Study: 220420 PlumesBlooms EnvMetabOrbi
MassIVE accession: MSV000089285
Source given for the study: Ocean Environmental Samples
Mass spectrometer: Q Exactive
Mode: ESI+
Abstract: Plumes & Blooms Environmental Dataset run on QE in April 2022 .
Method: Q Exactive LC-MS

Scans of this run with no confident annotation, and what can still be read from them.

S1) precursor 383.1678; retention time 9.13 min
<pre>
[81.070, 7] <C6H9+>
[83.049, 6] <C5H7O+>
[93.069, 8] <C7H9+>
[95.049, 6] <C6H7O+>
[95.086, 12] <C7H11+>
[97.064, 8] <C6H9O+>
[105.070, 7] <C8H9+>
[107.086, 11] <C8H11+>
[109.101, 7] <C8H13+>
[111.044, 13] <C6H7O2+>
[115.075, 7] <C6H11O2+>
[119.085, 7] <C9H11+>
[121.101, 8] <C9H13+>
[123.080, 10] <C8H11O+>
[133.101, 10] <C10H13+>
[135.080, 6] <C9H11O+>
[143.070, 5] <C7H11O3+>
[145.101, 9] <C11H13+>
[161.096, 7] <C11H13O+>
[183.063, 35] <C7H12NaO4+>
[185.095, 6] <C13H13O+>
[185.132, 6] <C14H17+>
[201.111, 22] <C10H17O4+>
[213.127, 6] <C15H17O+>
[223.095, 15] <C10H16NaO4+>
[334.170, 8]
[348.186, 5]
[383.168, 100] <precursor>
</pre>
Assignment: Likely formula C17H28O8 ([M+Na]+, ion C17H28NaO8+). A better scan would help confirm this.

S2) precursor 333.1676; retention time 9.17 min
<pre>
[81.070, 4] <C6H9+>
[91.054, 3] <C7H7+>
[95.049, 13] <C6H7O+>
[105.070, 4] <C8H9+>
[107.086, 4] <C8H11+>
[109.065, 5] <C7H9O+>
[109.101, 3] <C8H13+>
[119.086, 5] <C9H11+>
[133.101, 3] <C10H13+>
[137.060, 3] <C8H9O2+>
[145.101, 3] <C11H13+>
[157.101, 4] <C12H13+>
[159.117, 4] <C12H15+>
[171.117, 3] <C13H15+>
[195.117, 4] <C15H15+>
[199.112, 3] <C14H15O+>
[213.128, 4] <C15H17O+>
[217.123, 3] <C14H17O2+>
[227.142, 3]
[241.123, 7] <C16H17O2+ loss of CH9NaO3>
[255.138, 5] <C17H19O2+ loss of H7NaO3>
[259.133, 7] <C16H19O3+ loss of CH7NaO2>
[273.149, 4] <C17H21O3+ loss of H5NaO2>
[283.133, 4]
[301.143, 5]
[315.159, 3]
[315.196, 6]
[333.168, 100] <precursor>
</pre>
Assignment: Likely formula C17H26O5 ([M+Na]+, ion C17H26NaO5+). Another ion of the same compound would help confirm this.

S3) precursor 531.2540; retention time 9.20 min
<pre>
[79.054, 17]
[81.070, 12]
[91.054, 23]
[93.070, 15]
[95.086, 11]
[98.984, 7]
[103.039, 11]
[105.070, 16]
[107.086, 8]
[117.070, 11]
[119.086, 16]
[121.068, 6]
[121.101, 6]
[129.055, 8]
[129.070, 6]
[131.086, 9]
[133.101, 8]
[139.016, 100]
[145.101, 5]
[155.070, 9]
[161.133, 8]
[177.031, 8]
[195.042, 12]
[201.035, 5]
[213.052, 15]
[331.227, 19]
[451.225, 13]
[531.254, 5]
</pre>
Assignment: Low-mass fragments fit 161.133 C12H17+, 155.070 C8H11O3+, 133.101 C10H13+, 131.086 C10H11+, 129.070 C10H9+, 129.055 C6H9O3+, 121.101 C9H13+, 119.086 C9H11+, 117.070 C9H9+, 107.086 C8H11+, 105.070 C8H9+, 103.039 C4H7O3+, 95.086 C7H11+, 93.070 C7H9+, 91.054 C7H7+, 81.070 C6H9+, 79.054 C6H7+. Often a marker: 91.054 (benzyl or tropylium); isomers are possible. Tentative formulas, best first: C26H44O7PS+ 0.10.

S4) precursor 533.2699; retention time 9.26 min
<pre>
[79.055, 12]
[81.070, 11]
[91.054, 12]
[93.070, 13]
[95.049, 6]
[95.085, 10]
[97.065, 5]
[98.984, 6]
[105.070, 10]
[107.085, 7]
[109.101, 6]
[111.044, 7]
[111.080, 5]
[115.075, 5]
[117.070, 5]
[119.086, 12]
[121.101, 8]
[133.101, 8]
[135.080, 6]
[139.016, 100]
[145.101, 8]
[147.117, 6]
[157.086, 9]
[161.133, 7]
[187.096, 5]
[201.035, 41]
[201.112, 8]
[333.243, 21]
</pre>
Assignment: Low-mass fragments fit 161.133 C12H17+, 157.086 C8H13O3+, 147.117 C11H15+, 145.101 C11H13+, 135.080 C9H11O+, 133.101 C10H13+, 121.101 C9H13+, 119.086 C9H11+, 117.070 C9H9+, 115.075 C6H11O2+, 111.044 C6H7O2+, 109.101 C8H13+, 107.085 C8H11+, 105.070 C8H9+, 97.065 C6H9O+, 95.085 C7H11+, 95.049 C6H7O+, 93.070 C7H9+, 91.054 C7H7+, 81.070 C6H9+, 79.055 C6H7+. Tentative formulas, best first: C26H46O7PS+ 0.10.

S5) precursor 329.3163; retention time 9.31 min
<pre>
[98.984, 14]
[268.264, 100] <C17H34NO+ loss of C2H7NO>
[329.316, 12] <precursor>
</pre>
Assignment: Tentatively N,N-dimethyl-3-(tetradecanoylamino)propan-1-amine oxide, CCCCCCCCCCCCCC(=O)NCCC[N+](C)(C)[O-] or a related isomer (C19H40N2O2, [M+H]+).
Structure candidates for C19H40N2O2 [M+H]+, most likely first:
N,N-dimethyl-3-(tetradecanoylamino)propan-1-amine oxide, CCCCCCCCCCCCCC(=O)NCCC[N+](C)(C)[O-] 0.57
other 0.43

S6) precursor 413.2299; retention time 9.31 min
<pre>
[83.049, 10] <C5H7O+>
[83.086, 22] <C6H11+>
[89.060, 6] <C4H9O2+>
[91.054, 6] <C7H7+>
[95.086, 7] <C7H11+>
[98.984, 34] <H4O4P+>
[101.096, 17] <C6H13O+>
[107.085, 8] <C8H11+>
[115.075, 8] <C6H11O2+>
[119.086, 8] <C9H11+>
[121.101, 8] <C9H13+>
[123.080, 6] <C8H11O+>
[125.000, 12] <C2H6O4P+>
[133.101, 9] <C10H13+>
[143.011, 42] <C2H8O5P+>
[145.101, 7] <C11H13+>
[157.101, 7] <C12H13+>
[159.080, 7] <C11H11O+>
[163.112, 7] <C11H15O+>
[183.186, 11]
[184.189, 6]
[199.073, 27] <C6H16O5P+>
[243.099, 100] <C8H20O6P+>
[299.162, 10] <C12H28O6P+>
[343.189, 39] <C14H32O7P+ loss of C4H6O>
[350.325, 23]
[368.336, 57]
[413.234, 9] <precursor>
</pre>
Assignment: Likely formula C18H37O8P ([M+H]+, ion C18H38O8P+). Class: Organic phosphoric acids and derivatives.

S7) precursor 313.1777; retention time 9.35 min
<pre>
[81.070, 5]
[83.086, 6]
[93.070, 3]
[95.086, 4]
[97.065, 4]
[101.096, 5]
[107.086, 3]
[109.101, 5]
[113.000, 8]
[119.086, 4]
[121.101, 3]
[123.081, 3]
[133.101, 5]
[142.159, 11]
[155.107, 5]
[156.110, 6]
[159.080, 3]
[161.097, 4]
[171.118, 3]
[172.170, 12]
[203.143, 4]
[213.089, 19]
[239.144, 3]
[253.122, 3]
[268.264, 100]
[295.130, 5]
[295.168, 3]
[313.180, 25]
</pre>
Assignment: Tentative composition C20H25O3+.

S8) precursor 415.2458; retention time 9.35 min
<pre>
[81.070, 5] <C6H9+>
[83.086, 25] <C6H11+>
[93.070, 4] <C7H9+>
[95.049, 4] <C6H7O+>
[95.086, 6] <C7H11+>
[98.984, 27] <H4O4P+>
[101.096, 28] <C6H13O+>
[107.086, 6] <C8H11+>
[109.065, 4]
[109.101, 4]
[119.086, 8] <C9H11+>
[121.101, 5] <C9H13+>
[125.000, 46] <C2H6O4P+>
[131.085, 4]
[135.080, 5] <C9H11O+>
[143.010, 28] <C2H8O5P+>
[145.101, 4]
[149.096, 4]
[159.117, 4]
[173.096, 4]
[183.117, 4] <C14H15+>
[199.073, 100] <C6H16O5P+>
[215.068, 7] <C6H16O6P+>
[225.089, 20] <C8H18O5P+>
[243.099, 17] <C8H20O6P+>
[299.162, 36] <C12H28O6P+>
[315.158, 13] <C12H28O7P+>
[415.249, 15] <precursor>
</pre>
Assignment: Likely bis(2-butoxyethyl) 2-(3-hydroxybutoxy)ethyl phosphate, CCCCOCCOP(=O)(OCCOCCCC)OCCOCCC(C)O or a close isomer (C18H39O8P, [M+H]+). Class: Organic phosphoric acids and derivatives.

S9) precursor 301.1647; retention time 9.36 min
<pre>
[81.070, 8] <C6H9+>
[93.070, 6] <C7H9+>
[95.086, 13] <C7H11+>
[107.086, 9] <C8H11+>
[109.065, 6] <C7H9O+>
[109.101, 11] <C8H13+>
[113.060, 100] <C6H9O2+>
[119.086, 8] <C9H11+>
[121.101, 10] <C9H13+>
[131.085, 5] <C10H11+>
[133.101, 6] <C10H13+>
[135.080, 5] <C9H11O+>
[145.101, 6] <C11H13+>
[147.081, 9] <C10H11O+>
[149.096, 6] <C10H13O+>
[159.117, 8] <C12H15+>
[171.117, 7] <C13H15+>
[195.117, 6]
[199.112, 9] <C14H15O+>
[213.127, 7]
[227.107, 11]
[240.233, 23]
[241.121, 12]
[241.160, 6]
[255.139, 6]
[255.175, 7]
[269.092, 5]
[283.169, 17]
</pre>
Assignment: Tentative composition C15H25O6+. Another ion of the same compound would help confirm this.

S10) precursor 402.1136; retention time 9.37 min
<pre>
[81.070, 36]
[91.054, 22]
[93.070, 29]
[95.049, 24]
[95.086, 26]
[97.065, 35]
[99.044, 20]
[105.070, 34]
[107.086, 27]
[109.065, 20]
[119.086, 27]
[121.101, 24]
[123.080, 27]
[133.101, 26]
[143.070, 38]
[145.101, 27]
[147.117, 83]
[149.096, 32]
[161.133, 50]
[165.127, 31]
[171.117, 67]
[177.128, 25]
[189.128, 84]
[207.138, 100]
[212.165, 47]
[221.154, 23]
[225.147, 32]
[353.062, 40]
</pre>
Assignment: Low-mass fragments fit 171.117 C13H15+, 165.127 C11H17O+, 161.133 C12H17+, 149.096 C10H13O+, 147.117 C11H15+, 145.101 C11H13+, 143.070 C7H11O3+, 133.101 C10H13+, 123.080 C8H11O+, 121.101 C9H13+, 119.086 C9H11+, 109.065 C7H9O+, 107.086 C8H11+, 105.070 C8H9+, 99.044 C5H7O2+, 97.065 C6H9O+, 95.086 C7H11+, 95.049 C6H7O+, 93.070 C7H9+, 91.054 C7H7+, 81.070 C6H9+. Often a marker: 91.054 (benzyl or tropylium); isomers are possible. Tentative formulas, best first: C15H20N3O10+ 0.10.

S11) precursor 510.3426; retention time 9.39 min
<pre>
[81.070, 4]
[86.097, 4]
[93.070, 4]
[95.086, 5] <C7H11+>
[104.107, 100] <C5H14NO+>
[106.050, 5] <C3H8NO3+>
[107.085, 6] <C8H11+>
[109.101, 7] <C8H13+>
[119.086, 4]
[121.101, 6] <C9H13+>
[132.102, 21] <C6H14NO2+>
[133.101, 5] <C10H13+>
[135.117, 7] <C10H15+>
[145.101, 3]
[147.117, 4]
[151.112, 5] <C10H15O+>
[159.117, 4]
[171.117, 4] <C13H15+>
[185.133, 4] <C14H17+>
[347.242, 4]
[429.284, 16]
[447.294, 18]
[465.305, 6]
[510.343, 81] <precursor>
</pre>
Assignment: Likely LDGCC 18:4, CCC=CCC=CCC=CCC=CCCCCC(=O)OCC(O)COC(OCC[N+](C)(C)C)C(=O)[O-] or a close isomer (C28H47NO7, [M+H]+).

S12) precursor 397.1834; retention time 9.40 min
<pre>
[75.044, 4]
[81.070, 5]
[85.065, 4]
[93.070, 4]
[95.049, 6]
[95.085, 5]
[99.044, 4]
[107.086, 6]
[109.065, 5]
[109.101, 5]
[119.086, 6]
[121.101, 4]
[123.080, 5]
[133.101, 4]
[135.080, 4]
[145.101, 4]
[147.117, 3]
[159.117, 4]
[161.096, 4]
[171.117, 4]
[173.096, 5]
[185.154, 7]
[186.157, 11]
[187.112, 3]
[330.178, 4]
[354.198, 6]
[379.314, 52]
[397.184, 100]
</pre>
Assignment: Composition C18H30NaO8+; not identified further. Another ion of the same compound would help confirm this.

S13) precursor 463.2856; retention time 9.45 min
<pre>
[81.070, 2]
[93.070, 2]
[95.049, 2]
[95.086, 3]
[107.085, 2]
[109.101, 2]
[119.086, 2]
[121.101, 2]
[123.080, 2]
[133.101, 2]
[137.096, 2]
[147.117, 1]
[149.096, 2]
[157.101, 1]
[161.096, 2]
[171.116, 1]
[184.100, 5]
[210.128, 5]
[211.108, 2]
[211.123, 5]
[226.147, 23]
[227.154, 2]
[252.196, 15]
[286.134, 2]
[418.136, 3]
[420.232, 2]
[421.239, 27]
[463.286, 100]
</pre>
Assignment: Losses from the precursor: C3H6 to 421.239. Low-mass fragments fit 171.116 C13H15+, 157.101 C12H13+, 147.117 C11H15+, 137.096 C9H13O+, 133.101 C10H13+, 123.080 C8H11O+, 121.101 C9H13+, 119.086 C9H11+, 109.101 C8H13+, 107.085 C8H11+, 95.086 C7H11+, 95.049 C6H7O+, 93.070 C7H9+, 81.070 C6H9+.

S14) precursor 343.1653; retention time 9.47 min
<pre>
[95.086, 3]
[107.085, 3]
[111.081, 3]
[123.081, 3]
[132.044, 100] <C8H6NO+>
[150.055, 6] <C8H8NO2+>
[178.086, 7] <C10H12NO2+>
[203.143, 9] <C14H19O+>
[215.107, 5] <C14H15O2+>
[215.143, 5] <C15H19O+>
[233.154, 3]
[240.233, 9]
[251.082, 26]
[297.123, 26] <C17H17N2O3+ loss of C2H6O>
[311.164, 3]
[313.216, 5]
[325.217, 7]
</pre>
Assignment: Tentatively CCOC(=O)Nc1ccccc1Cc1ccccc1NC(=O)OCC or a related isomer (C19H22N2O4, [M+H]+). Class: Benzene and substituted derivatives.
Structure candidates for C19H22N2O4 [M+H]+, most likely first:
CCOC(=O)Nc1ccccc1Cc1ccccc1NC(=O)OCC 0.18
CCOC(=O)Nc1ccc(Cc2ccc(NC(=O)OCC)cc2)cc1 0.09
other 0.73

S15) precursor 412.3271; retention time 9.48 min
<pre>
[83.049, 4]
[89.060, 100] <C4H9O2+>
[107.085, 3]
[111.044, 16] <C6H7O2+>
[115.075, 9] <C6H11O2+>
[129.054, 3]
[133.086, 47] <C6H13O3+>
[143.070, 7] <C7H11O3+>
[177.112, 12] <C8H17O4+>
[201.185, 11] <C12H25O2+>
[203.047, 5]
[235.073, 58]
[245.211, 3]
[283.175, 13] <C12H27O7+>
[363.180, 4]
[395.301, 26] <C20H43O7+ loss of NH3>
</pre>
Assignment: Likely formula C20H42O7 ([M+NH4]+, ion C20H46NO7+). A better scan would help confirm this.
Structure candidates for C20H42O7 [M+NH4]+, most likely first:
CCCCCCCCOCCOCCOCCOCCOCCOCCO 0.34
CCCCC(CC)COCCOCCOCCOCCOCCOCCO 0.03
other 0.63

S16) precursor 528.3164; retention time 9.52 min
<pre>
[79.054, 23] <C6H7+>
[81.070, 29] <C6H9+>
[91.054, 33] <C7H7+>
[93.070, 37] <C7H9+>
[95.086, 30] <C7H11+>
[105.070, 42] <C8H9+>
[107.086, 25] <C8H11+>
[109.101, 21] <C8H13+>
[117.070, 25] <C9H9+>
[119.086, 43] <C9H11+>
[121.101, 33] <C9H13+>
[131.086, 50] <C10H11+>
[133.101, 49] <C10H13+>
[135.117, 23] <C10H15+>
[145.101, 50] <C11H13+>
[147.117, 28] <C11H15+>
[159.117, 45] <C12H15+>
[161.133, 24] <C12H17+>
[169.101, 25] <C13H13+>
[173.133, 47] <C13H17+>
[175.148, 24] <C13H19+>
[183.117, 22] <C14H15+>
[197.133, 19] <C15H17+>
[213.164, 27] <C16H21+>
[215.180, 100] <C16H23+>
[229.195, 34] <C17H25+>
[239.180, 51] <C18H23+>
[257.190, 42] <C18H25O+>
</pre>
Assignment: Tentative composition C27H46NO9+.

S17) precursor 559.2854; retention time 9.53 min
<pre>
[79.054, 7] <C6H7+>
[81.070, 6] <C6H9+>
[91.054, 8] <C7H7+>
[93.070, 8] <C7H9+>
[95.086, 5] <C7H11+>
[98.984, 6] <H4O4P+>
[105.070, 5] <C8H9+>
[107.086, 4]
[117.070, 4] <C9H9+>
[119.086, 6] <C9H11+>
[121.101, 3]
[129.055, 3]
[131.086, 6] <C10H11+>
[139.016, 100] <C3H8O4P+>
[145.101, 3]
[201.035, 46]
[359.259, 16] <C23H35O3+>
</pre>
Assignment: Tentative composition C28H48O7PS+.

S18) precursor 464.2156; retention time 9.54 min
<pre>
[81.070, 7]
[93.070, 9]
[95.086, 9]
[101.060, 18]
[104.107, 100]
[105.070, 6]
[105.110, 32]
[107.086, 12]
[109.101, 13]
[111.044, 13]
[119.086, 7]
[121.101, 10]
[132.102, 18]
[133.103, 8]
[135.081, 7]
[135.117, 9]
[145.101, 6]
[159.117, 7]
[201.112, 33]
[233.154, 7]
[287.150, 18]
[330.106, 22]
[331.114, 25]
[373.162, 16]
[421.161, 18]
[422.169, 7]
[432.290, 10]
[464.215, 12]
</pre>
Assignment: Low-mass fragments fit 159.117 C12H15+, 145.101 C11H13+, 135.117 C10H15+, 135.081 C9H11O+, 132.102 C6H14NO2+, 121.101 C9H13+, 119.086 C9H11+, 111.044 C6H7O2+, 109.101 C8H13+, 107.086 C8H11+, 105.070 C8H9+, 104.107 C5H14NO+, 101.060 C5H9O2+, 95.086 C7H11+, 93.070 C7H9+, 81.070 C6H9+. Often a marker: 104.107 (choline); isomers are possible.

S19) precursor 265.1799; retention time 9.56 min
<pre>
[81.070, 16] <C6H9+>
[95.049, 6] <C6H7O+>
[95.086, 8] <C7H11+>
[105.070, 6] <C8H9+>
[107.086, 14] <C8H11+>
[109.065, 11] <C7H9O+>
[111.080, 8] <C7H11O+>
[121.028, 8] <C7H5O2+>
[123.080, 35] <C8H11O+>
[131.086, 11] <C10H11+>
[133.101, 6] <C10H13+>
[145.101, 12] <C11H13+>
[149.060, 79] <C9H9O2+>
[173.096, 6]
[173.133, 6] <C13H17+ loss of C3H8O3>
[177.091, 11] <C11H13O2+ loss of C5H12O>
[187.148, 12] <C14H19+ loss of C2H6O3>
[189.127, 17] <C13H17O+ loss of C3H8O2>
[191.107, 6] <C12H15O2+ loss of C4H10O>
[205.122, 87] <C13H17O2+ loss of C3H8O>
[205.157, 9]
[215.143, 7] <C15H19O+ loss of CH6O2>
[219.175, 15] <C15H23O+ loss of CH2O2>
[221.154, 8] <C14H21O2+ loss of C2H4O>
[233.117, 100]
[233.154, 68] <C15H21O2+ loss of CH4O>
[247.169, 21] <C16H23O2+ loss of H2O>
[265.180, 21] <precursor>
</pre>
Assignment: Likely formula C16H24O3 ([M+H]+, ion C16H25O3+).
